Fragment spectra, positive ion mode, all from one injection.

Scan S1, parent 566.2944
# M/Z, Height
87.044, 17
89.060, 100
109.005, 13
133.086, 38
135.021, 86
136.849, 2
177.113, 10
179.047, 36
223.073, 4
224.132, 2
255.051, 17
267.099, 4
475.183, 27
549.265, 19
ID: Candidate ion formulas, none certain: C27H45NNaO10+ (score 0.34, explains 85%). Small ions: 89.060 C4H9O2+, 87.044 C4H7O2+. Often a marker: 89.060 (polyethylene glycol unit); isomers are possible. RT = 152 s

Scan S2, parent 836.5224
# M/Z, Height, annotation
73.029, 14, C3H5O2+
81.034, 7, C5H5O+
81.070, 7, C6H9+
87.044, 23, C4H7O2+
89.060, 77, 
91.054, 9, C7H7+
93.070, 8, C7H9+
121.101, 7, C9H13+
131.085, 7, C10H11+
133.086, 46, 
199.132, 22, C11H19O3+
229.143, 100, C12H21O4+
273.169, 16, C14H25O5+
317.196, 15, C16H29O6+
ID: Tentative composition C44H74N3O12+. This ion alone may not settle the call. RT = 270 s

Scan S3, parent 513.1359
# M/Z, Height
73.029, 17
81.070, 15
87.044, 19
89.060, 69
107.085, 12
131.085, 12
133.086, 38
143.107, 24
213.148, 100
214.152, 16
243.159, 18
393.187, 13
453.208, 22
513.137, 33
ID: Small ions: 143.107 C8H15O2+, 131.085 C10H11+, 107.085 C8H11+, 89.060 C4H9O2+, 87.044 C4H7O2+, 81.070 C6H9+, 73.029 C3H5O2+. Often a marker: 89.060 (polyethylene glycol unit); isomers are possible. RT = 270 s

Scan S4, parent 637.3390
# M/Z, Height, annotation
67.055, 5, C5H7+
73.029, 18, C3H5O2+
73.065, 5, C4H9O+
81.070, 6, C6H9+
87.044, 28, C4H7O2+
89.060, 88, C4H9O2+
91.054, 5, C7H7+
93.070, 4, C7H9+
121.065, 5, C8H9O+
133.086, 43, 
177.112, 17, C8H17O4+
222.113, 4, 
495.244, 6, C22H39O12+
637.341, 100, precursor
ID: Ion C28H54NaO14+, likely [M+Na]+ of C28H54O14; structure open. Class: Carboxylic acids and derivatives. This ion alone may not settle the call. RT = 276 s

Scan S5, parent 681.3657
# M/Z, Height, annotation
73.029, 17, C3H5O2+
79.054, 4, C6H7+
81.070, 5, C6H9+
87.044, 30, C4H7O2+
89.060, 64, C4H9O2+
91.054, 4, C7H7+
101.060, 5, C5H9O2+
103.039, 4, C4H7O3+
121.101, 5, C9H13+
131.070, 4, C6H11O3+
133.086, 35, 
177.111, 7, 
424.993, 4, 
681.367, 100, precursor
ID: [M+Na]+ of C30H58O15; best candidate, uncertain: CCCCCC(=O)OCCOCCOCCOCCOCCOCCOCCOCCOCCOCCOCCOCC(=O)O. This ion alone may not settle the call. RT = 278 s

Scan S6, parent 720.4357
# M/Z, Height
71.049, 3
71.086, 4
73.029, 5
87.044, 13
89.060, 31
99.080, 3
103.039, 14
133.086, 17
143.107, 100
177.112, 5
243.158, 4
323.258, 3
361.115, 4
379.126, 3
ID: Candidate ion formulas, none certain: C36H66NO11S+ (score 0.30, explains 98%). Small ions: 143.107 C8H15O2+, 103.039 C4H7O3+, 89.060 C4H9O2+, 87.044 C4H7O2+. Often a marker: 89.060 (polyethylene glycol unit); isomers are possible. RT = 280 s

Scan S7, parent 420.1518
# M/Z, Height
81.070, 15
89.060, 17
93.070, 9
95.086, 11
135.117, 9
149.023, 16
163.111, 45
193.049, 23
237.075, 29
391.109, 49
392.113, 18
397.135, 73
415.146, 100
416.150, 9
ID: Small ions: 135.117 C10H15+, 95.086 C7H11+, 93.070 C7H9+, 89.060 C4H9O2+, 81.070 C6H9+. Often a marker: 89.060 (polyethylene glycol unit); isomers are possible. RT = 283 s

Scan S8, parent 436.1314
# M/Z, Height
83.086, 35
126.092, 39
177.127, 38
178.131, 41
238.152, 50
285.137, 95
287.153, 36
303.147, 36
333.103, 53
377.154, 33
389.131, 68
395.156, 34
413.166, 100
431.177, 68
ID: Small ions: 126.092 C7H12NO+, 83.086 C6H11+. RT = 290 s

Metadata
Organism or sample type: Homo sapiens
Instrument: Q Exactive
Study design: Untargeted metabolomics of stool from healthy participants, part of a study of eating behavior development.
This injection: material: stool; clinical group: healthy; method: C18 RP-UHPLC, Q Exactive, positive mode; extract: ethanol-water (9:1)
Project: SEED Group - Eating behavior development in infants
